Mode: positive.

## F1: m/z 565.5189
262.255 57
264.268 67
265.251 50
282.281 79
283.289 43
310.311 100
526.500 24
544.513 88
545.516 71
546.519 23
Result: Best ion formula, uncertain: C36H69O4+. Some main peaks are unassigned, so the spectrum may be mixed. RT = 579 s

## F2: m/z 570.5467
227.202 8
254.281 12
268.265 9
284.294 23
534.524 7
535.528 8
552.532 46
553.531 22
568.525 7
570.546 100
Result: Losses from the precursor: H2O to 552.532, 2 H2O to 534.524. Likely formula C35H71NO4 ([M+H]+, ion C35H72NO4+). Class: Sphingolipids. (p = 0.86). RT = 579 s

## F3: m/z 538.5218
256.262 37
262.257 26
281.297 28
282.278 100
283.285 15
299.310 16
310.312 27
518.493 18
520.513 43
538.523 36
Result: Best ion formula, uncertain: C34H68NO3+. RT = 579 s

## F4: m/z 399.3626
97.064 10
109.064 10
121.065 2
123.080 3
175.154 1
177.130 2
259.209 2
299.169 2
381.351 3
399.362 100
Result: Losses from the precursor: H2O to 381.351. Likely formula C28H46O ([M+H]+, ion C28H47O+). (p = 0.79). RT = 581 s.
Structure candidates for C28H46O [M+H]+, most likely first: CCC(C)CCCC(C)C1CCC2C3CCC4=CC(=O)CCC4(C)C3CCC12C (0.21); campest-4-en-3-one, CC(C)C(C)CCC(C)C1CCC2C3CCC4=CC(=O)CCC4(C)C3CCC12C (0.13); CC(C)CCCC(C)C1CCC2C3C(C)CC4=CC(=O)CCC4(C)C3CCC12C (0.06); CCC(CCCC(C)C)C1CCC2C3CCC4=CC(=O)CCC4(C)C3CCC12C (0.05); other (0.55)

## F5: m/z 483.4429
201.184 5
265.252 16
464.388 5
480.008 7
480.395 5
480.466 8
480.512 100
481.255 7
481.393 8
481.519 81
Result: Best ion formula, uncertain: C30H59O4+. This scan alone may not settle the call. Some main peaks are unassigned, so the spectrum may be mixed. RT = 582 s

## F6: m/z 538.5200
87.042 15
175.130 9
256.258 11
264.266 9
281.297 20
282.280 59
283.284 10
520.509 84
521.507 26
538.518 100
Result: Losses from the precursor: H2O to 520.509. Likely formula C34H67NO3 ([M+H]+, ion C34H68NO3+). RT = 583 s

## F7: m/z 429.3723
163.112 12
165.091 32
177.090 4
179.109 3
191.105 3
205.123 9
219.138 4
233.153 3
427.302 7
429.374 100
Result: Likely formula C29H48O2 ([M+H]+, ion C29H49O2+). Class: Prenol lipids. (p = 0.85). RT = 584 s.
Structure candidates for C29H48O2 [M+H]+, most likely first: Cc1c(C)c2c(c(C)c1O)CCC(C)(C=CCC(C)CCCC(C)CCCC(C)C)O2 (0.25); Cc1c(C)c2c(c(C)c1O)CCC(C)(CCCC(C)CCCC(C)CCC1CC1C)O2 (0.04); C=C(C)C(CCC(C)CCCC(C)C)CCC1(C)CCc2c(C)c(O)c(C)c(C)c2O1 (0.03); other (0.68)

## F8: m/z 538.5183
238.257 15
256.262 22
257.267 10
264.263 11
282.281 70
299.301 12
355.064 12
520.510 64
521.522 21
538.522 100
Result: Formula: undetermined. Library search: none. RT = 584 s

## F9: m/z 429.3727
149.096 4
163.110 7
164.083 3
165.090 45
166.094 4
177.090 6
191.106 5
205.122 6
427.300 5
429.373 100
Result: Assigned ions: 177.090 C11H13O2+, 165.090 C10H13O2+, 163.110 C11H15O+. Likely formula C29H48O2 ([M+H]+, ion C29H49O2+). Class: Prenol lipids. (p = 0.73). RT = 584 s.
Structure candidates for C29H48O2 [M+H]+, most likely first: C=C(C)CCCC(C)CCCC(C)CCCC1(C)CCc2c(C)c(O)c(C)c(C)c2O1 (0.30); C=C(C)C(CCC(C)CCCC(C)C)CCC1(C)CCc2c(C)c(O)c(C)c(C)c2O1 (0.03); other (0.67)

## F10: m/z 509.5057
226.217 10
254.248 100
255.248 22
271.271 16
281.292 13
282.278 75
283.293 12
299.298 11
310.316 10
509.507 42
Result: Best ion formula, uncertain: C32H65N2O2+. This scan alone may not settle the call. (p = 0.73). RT = 585 s.
Structure candidates for C32H64N2O2 [M+H]+, most likely first: N-[2-(tetradecanoylamino)ethyl]hexadecanamide, CCCCCCCCCCCCCCCC(=O)NCCNC(=O)CCCCCCCCCCCCC (0.09); N-[4-(tetradecanoylamino)butyl]tetradecanamide, CCCCCCCCCCCCCC(=O)NCCCCNC(=O)CCCCCCCCCCCCC (0.03); other (0.88)

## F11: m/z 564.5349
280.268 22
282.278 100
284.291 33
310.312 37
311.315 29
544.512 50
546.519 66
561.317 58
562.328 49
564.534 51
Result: Best ion formula, uncertain: C36H70NO3+. RT = 585 s

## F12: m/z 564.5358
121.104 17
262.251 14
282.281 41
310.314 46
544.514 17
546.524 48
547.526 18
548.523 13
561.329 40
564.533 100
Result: Losses from the precursor: H2O to 546.524. Fragments: 546.524 C36H68NO2+, 262.251 C18H32N+. Best ion formula, uncertain: C36H70NO3+. RT = 585 s

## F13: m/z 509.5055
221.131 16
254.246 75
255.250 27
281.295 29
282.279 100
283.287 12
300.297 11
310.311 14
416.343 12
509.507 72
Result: Candidate ion formulas, none certain: C32H65N2O2+ (score 0.77, explains 55%). Top candidate: [M+H]+ of C32H64N2O2. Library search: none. RT = 586 s

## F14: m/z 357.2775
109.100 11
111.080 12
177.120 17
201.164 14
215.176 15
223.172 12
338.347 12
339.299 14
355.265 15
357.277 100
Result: Ion formula C24H37O2+; adduct and structure open. This scan alone may not settle the call. RT = 586 s

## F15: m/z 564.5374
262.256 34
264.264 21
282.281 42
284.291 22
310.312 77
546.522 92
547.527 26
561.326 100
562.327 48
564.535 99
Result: Ion formula C36H70NO3+; adduct and structure open. This scan alone may not settle the call. Some main peaks are unassigned, so the spectrum may be mixed. RT = 586 s

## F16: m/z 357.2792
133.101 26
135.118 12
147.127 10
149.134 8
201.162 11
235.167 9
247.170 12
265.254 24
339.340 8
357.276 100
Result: Best ion formula, uncertain: C24H37O2+. RT = 587 s

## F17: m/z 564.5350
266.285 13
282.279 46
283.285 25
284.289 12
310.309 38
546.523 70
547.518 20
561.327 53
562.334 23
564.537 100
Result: Losses from the precursor: H2O to 546.523. Formula: undetermined. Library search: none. RT = 587 s

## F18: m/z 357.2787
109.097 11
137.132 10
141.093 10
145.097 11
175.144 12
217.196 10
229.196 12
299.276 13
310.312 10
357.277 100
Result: Ion formula C24H37O2+; adduct and structure open. This scan alone may not settle the call. RT = 588 s

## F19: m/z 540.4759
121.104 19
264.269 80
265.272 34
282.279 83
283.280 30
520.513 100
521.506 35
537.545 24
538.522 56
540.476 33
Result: Best ion formula, uncertain: C36H62NO2+. Some main peaks are unassigned, so the spectrum may be mixed. RT = 593 s

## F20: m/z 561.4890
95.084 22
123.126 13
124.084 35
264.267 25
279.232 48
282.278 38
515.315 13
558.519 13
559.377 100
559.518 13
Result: Best ion formula, uncertain: C36H65O4+. Some main peaks are unassigned, so the spectrum may be mixed. RT = 593 s

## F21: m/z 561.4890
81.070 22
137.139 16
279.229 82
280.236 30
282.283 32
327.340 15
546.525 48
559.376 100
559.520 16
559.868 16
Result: Fragment formulas: 279.229 C18H31O2+, 81.070 C6H9+. Best ion formula, uncertain: C36H65O4+. RT = 594 s

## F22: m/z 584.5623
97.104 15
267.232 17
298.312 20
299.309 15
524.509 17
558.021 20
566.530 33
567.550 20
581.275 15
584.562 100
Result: Best ion formula, uncertain: C36H74NO4+. RT = 595 s

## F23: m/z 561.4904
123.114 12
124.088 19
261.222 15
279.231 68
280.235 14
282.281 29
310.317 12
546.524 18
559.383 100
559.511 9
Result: Ion formula C36H65O4+; adduct and structure open. This scan alone may not settle the call. RT = 595 s

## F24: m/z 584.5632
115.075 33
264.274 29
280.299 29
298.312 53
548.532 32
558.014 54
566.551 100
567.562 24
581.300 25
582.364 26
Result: Losses from the precursor: H2O to 566.551. Formula: undetermined. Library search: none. RT = 597 s

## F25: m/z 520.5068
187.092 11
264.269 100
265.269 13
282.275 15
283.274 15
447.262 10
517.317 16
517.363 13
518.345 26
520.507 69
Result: Best ion formula, uncertain: C34H66NO2+. RT = 599 s

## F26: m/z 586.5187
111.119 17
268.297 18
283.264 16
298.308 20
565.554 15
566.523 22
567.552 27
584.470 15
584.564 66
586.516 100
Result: Best ion formula, uncertain: C38H68NO3+. This scan alone may not settle the call. RT = 599 s

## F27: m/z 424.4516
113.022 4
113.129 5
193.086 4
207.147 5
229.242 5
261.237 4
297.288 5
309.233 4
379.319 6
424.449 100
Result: Best ion formula, uncertain: C28H58NO+. This scan alone may not settle the call. RT = 600 s

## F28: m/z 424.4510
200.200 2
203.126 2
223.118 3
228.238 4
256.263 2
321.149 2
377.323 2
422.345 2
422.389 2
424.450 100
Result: Best ion formula, uncertain: C28H58NO+. This scan alone may not settle the call. RT = 600 s

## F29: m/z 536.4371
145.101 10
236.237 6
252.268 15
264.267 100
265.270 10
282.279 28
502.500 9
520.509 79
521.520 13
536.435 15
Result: By mass alone: 145.101 C11H13+. Formula: undetermined. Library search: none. RT = 601 s

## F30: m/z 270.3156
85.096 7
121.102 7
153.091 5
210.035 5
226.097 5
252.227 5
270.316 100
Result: Best ion formula, uncertain: C18H40N+. RT = 607 s

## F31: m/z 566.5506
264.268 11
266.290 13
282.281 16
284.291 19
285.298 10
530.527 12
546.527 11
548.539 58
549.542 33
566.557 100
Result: Losses from the precursor: H2O to 548.539, 2 H2O to 530.527. Formula: undetermined. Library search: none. RT = 616 s

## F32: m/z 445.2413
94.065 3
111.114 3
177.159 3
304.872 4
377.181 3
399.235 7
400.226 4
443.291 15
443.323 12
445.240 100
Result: Losses from the precursor: CH2O2 to 399.235. By mass alone: 94.065 C6H8N+. Formula: undetermined. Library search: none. RT = 619 s

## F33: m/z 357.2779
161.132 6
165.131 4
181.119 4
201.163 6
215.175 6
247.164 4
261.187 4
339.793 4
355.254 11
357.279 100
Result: Ion formula C24H37O2+; adduct and structure open. This scan alone may not settle the call. RT = 620 s

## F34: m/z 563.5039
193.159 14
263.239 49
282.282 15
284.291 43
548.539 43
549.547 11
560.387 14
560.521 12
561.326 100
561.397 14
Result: Best ion formula, uncertain: C36H67O4+. Some main peaks are unassigned, so the spectrum may be mixed. RT = 621 s

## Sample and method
Sample origin: Homo sapiens
Instrument: maXis impact HD
This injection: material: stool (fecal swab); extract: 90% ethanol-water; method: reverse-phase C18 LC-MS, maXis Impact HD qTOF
Dataset: American Gut Phase 1 - Metabolomics
